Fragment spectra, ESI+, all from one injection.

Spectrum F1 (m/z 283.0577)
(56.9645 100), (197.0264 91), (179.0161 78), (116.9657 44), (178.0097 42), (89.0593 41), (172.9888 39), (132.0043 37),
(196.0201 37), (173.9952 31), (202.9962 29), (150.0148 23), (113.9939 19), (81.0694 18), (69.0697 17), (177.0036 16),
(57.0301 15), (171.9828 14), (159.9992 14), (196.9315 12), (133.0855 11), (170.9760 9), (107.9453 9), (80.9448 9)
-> Fragments with one fitting formula: 133.0855 C6H13O3+, 89.0593 C4H9O2+, 81.0694 C6H9+, 69.0697 C5H9+. No confident formula. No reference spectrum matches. The spectrum may be mixed. RT = 1.8 min Energy setting: 35.

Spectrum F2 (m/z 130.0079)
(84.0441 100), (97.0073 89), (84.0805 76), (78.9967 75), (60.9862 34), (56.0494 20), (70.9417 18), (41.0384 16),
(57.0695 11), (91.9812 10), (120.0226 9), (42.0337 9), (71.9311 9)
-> Fragments with one fitting formula: 42.0337 C2H4N+. No confident formula. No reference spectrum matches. RT = 1.8 min Energy setting: 35.

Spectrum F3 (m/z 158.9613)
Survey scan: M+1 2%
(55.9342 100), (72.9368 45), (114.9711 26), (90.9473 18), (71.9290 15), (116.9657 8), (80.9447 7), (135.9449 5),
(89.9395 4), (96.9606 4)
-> Likely inorganic or metal-containing ion. (p = 0.80). RT = 1.9 min Energy setting: 35.

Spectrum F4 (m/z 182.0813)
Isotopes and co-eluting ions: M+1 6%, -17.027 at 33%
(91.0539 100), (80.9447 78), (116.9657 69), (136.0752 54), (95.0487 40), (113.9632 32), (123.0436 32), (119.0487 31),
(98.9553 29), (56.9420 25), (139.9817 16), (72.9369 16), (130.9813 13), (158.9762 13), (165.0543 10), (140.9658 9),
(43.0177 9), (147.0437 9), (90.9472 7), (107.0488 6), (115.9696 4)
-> [M+H]+ of C9H11NO3, probably Tyrosine, NC(Cc1ccc(O)cc1)C(=O)O. Much of the strong signal is not assigned to this ion. RT = 1.8 min Energy setting: 35.

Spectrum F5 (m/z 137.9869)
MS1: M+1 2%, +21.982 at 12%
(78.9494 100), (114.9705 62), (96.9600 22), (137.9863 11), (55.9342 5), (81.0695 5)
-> Likely inorganic or metal-containing ion. A better scan would help confirm this. (p = 0.78). RT = 1.8 min Energy setting: 35.

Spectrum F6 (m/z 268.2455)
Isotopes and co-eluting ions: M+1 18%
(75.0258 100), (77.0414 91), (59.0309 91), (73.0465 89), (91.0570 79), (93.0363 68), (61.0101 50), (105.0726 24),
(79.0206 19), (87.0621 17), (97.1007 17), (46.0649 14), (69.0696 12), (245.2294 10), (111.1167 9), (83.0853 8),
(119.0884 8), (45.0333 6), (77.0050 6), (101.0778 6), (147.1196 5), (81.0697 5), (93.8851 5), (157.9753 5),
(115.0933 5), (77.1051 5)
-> Fragments with one fitting formula: 46.0649 C2H8N+, 45.0333 C2H5O+. No confident formula. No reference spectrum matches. RT = 1.9 min Energy setting: 35.

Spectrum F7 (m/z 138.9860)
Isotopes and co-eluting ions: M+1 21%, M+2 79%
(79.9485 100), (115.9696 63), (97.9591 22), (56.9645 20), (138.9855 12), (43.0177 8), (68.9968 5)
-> Likely inorganic or metal-containing ion. (p = 0.80). RT = 1.9 min Energy setting: 35.

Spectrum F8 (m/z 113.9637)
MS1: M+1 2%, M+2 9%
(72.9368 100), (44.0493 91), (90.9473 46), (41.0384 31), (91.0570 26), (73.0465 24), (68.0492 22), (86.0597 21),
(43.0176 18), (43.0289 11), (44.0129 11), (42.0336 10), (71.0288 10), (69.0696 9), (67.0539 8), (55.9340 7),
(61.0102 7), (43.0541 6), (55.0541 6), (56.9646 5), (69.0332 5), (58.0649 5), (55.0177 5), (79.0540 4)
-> No confident formula. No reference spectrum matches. RT = 1.9 min Energy setting: 35.

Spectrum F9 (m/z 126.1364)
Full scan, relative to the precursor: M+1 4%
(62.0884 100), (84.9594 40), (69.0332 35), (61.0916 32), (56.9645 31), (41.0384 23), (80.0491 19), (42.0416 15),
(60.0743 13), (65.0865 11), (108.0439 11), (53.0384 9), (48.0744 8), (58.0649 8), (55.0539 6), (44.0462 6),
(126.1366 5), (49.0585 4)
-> No confident formula. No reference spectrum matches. RT = 1.9 min Energy setting: 35.

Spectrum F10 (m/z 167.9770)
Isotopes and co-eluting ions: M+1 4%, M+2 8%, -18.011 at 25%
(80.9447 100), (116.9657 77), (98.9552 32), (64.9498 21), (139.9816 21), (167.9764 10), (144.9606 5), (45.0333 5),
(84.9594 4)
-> Likely inorganic or metal-containing ion. (p = 0.80). RT = 1.9 min Energy setting: 35.

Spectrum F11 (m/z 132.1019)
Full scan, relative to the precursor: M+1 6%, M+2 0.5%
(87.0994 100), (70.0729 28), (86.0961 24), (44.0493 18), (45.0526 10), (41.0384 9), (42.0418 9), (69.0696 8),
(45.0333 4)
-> The ion is C6H14NO2+. Much of the strong signal is not assigned to this ion. RT = 1.8 min Energy setting: 35.

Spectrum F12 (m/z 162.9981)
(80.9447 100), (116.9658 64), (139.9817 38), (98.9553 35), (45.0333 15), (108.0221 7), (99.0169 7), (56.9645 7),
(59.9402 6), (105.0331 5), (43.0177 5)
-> Likely inorganic or metal-containing ion. (p = 0.80). RT = 1.8 min Energy setting: 35.

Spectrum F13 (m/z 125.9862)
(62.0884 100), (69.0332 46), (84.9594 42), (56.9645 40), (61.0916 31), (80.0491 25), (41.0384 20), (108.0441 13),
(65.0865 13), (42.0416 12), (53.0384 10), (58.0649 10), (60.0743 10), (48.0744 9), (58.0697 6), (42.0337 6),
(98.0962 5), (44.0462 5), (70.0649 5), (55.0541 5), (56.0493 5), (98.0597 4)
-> No confident formula. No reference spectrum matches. The spectrum may be mixed. RT = 1.9 min Energy setting: 35.

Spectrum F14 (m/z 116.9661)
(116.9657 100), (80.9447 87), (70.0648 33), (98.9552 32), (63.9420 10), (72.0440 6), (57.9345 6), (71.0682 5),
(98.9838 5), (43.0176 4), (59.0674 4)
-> Likely inorganic or metal-containing ion. (p = 0.80). RT = 1.9 min Energy setting: 35.

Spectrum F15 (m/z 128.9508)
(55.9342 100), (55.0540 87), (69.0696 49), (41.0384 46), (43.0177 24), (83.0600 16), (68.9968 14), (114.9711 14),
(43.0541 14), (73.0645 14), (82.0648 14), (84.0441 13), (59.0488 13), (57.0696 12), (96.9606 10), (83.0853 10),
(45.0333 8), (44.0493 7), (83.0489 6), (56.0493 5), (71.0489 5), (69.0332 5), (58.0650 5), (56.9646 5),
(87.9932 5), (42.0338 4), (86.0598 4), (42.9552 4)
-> Ion formula probably C2H3Cl2O2+. This spectrum alone may not be enough to confirm it. Much of the strong signal is not assigned to this ion. RT = 1.9 min Energy setting: 35.

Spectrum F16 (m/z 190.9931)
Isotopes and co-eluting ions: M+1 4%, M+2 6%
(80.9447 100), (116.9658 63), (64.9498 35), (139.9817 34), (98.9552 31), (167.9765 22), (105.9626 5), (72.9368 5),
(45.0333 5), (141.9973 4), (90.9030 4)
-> Likely inorganic or metal-containing ion. (p = 0.80). RT = 1.8 min Energy setting: 35.

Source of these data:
Organism or sample type: Homo sapiens
Instrument: Thermo Orbitrap Fusion Lumos Tribrid
Clinical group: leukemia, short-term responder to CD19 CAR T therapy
Time: day 28 after CAR T infusion
Method: reversed-phase positive
Material: bone marrow serum
Treatment: CD19 CAR T cell therapy
Sample: sample source: Bone marrow serum
Data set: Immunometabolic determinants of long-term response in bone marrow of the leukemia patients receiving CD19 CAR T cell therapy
